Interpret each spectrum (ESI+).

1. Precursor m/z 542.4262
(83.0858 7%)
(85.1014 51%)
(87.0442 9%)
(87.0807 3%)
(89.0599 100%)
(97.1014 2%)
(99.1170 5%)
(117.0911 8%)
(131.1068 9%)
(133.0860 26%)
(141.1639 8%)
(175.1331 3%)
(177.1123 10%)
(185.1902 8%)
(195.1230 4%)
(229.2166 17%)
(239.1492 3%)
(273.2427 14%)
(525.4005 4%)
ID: Peaks explained: 229.2166 C14H29O2+, 133.0860 C6H13O3+, 89.0599 C4H9O2+, 85.1014 C6H13+. Tentatively CCCCCCCCCCCOCCOCCOCCOCCOCCOCCOCCOCCO or a related isomer (C27H56O9, [M+NH4]+). Confidence 0.50. RT 10.6 min.

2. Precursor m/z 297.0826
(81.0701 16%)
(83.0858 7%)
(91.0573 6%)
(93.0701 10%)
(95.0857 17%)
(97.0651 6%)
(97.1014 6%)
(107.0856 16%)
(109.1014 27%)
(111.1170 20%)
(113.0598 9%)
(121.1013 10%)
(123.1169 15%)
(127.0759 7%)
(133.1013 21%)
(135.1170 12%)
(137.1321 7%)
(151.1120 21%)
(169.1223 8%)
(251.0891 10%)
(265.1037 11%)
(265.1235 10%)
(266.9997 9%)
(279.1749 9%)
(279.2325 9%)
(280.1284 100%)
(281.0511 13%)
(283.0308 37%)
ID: Fragments with one fitting formula: 95.0857 C7H11+, 93.0701 C7H9+, 81.0701 C6H9+. RT 10.6 min.

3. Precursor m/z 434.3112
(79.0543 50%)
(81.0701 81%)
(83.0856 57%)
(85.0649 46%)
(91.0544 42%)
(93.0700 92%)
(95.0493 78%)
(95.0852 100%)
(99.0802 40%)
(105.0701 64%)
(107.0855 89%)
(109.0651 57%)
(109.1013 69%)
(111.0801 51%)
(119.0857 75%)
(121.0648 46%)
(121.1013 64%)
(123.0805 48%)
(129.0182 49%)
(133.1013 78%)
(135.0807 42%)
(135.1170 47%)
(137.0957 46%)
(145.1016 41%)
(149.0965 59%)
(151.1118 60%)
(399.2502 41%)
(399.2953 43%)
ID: Peaks explained: 107.0855 C8H11+, 95.0852 C7H11+, 93.0700 C7H9+, 81.0701 C6H9+. Best ion formula, uncertain: C22H44NO7+. Confidence 0.75. RT 10.6 min.

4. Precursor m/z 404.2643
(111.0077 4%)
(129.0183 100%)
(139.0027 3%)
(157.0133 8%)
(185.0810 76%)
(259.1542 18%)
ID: Ion C20H38NO7+, likely [M+NH4]+ of C20H34O7; structure open. Class: Carboxylic acids and derivatives. Confidence 0.87. RT 10.6 min.

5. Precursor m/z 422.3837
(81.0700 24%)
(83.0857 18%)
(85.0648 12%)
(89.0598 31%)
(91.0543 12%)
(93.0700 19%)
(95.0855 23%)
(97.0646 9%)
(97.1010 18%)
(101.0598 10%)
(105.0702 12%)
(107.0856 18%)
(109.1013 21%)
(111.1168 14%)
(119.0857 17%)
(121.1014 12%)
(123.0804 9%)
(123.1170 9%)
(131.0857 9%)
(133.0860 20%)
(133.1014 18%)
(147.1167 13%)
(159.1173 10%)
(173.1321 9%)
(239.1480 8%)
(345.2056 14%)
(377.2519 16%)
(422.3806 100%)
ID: Fragments with one fitting formula: 95.0855 C7H11+, 89.0598 C4H9O2+, 81.0700 C6H9+. RT 10.7 min.

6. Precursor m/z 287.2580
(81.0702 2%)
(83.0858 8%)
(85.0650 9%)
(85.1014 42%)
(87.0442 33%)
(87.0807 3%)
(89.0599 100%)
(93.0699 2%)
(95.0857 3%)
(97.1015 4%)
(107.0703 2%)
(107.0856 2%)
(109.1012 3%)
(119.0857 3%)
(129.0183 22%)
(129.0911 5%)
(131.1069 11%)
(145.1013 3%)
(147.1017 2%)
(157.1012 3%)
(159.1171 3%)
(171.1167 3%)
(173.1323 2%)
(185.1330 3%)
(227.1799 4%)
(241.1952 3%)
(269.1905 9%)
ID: Ion C17H35O3+, likely [M+H]+ of C17H34O3; structure open. Confidence 0.72. RT 10.7 min.
Candidates for C17H34O3 [M+H]+, with the chance of each: 1-[2-(2-prop-2-enoxyethoxy)ethoxy]decane, C=CCOCCOCCOCCCCCCCCCC: 0.44 | other: 0.56

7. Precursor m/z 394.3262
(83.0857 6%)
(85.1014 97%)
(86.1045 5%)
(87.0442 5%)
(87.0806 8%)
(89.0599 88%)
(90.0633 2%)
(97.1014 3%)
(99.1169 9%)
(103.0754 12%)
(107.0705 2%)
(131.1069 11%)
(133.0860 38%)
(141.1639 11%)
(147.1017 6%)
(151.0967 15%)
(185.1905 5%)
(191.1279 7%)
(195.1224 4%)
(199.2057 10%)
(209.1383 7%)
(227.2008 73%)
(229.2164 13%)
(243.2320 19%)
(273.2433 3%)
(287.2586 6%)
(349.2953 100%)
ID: Fragments with one fitting formula: 133.0860 C6H13O3+, 89.0599 C4H9O2+, 85.1014 C6H13+. RT 10.7 min.

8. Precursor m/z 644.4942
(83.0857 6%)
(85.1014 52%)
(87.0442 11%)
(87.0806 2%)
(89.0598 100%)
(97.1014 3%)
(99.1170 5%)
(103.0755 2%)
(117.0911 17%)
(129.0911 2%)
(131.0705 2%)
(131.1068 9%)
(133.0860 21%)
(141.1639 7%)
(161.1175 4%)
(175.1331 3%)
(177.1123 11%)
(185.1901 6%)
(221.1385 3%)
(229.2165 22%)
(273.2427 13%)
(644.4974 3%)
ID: Tentatively CCCCCCCCCCCCOCCOCCOCCOCCOCCOCCOCCOCCOCCOCCO or a related isomer (C32H66O11, [M+NH4]+). Confidence 0.52. RT 10.7 min.

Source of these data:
Source given for the study: environmental samples
MS platform: Q Exactive
Study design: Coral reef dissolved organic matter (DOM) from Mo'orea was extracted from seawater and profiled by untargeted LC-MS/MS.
Method: Q Exactive LC-MS/MS, PPL extract
Material: seawater DOM (PPL extract)
Setting: coral reef, Mo'orea
Project: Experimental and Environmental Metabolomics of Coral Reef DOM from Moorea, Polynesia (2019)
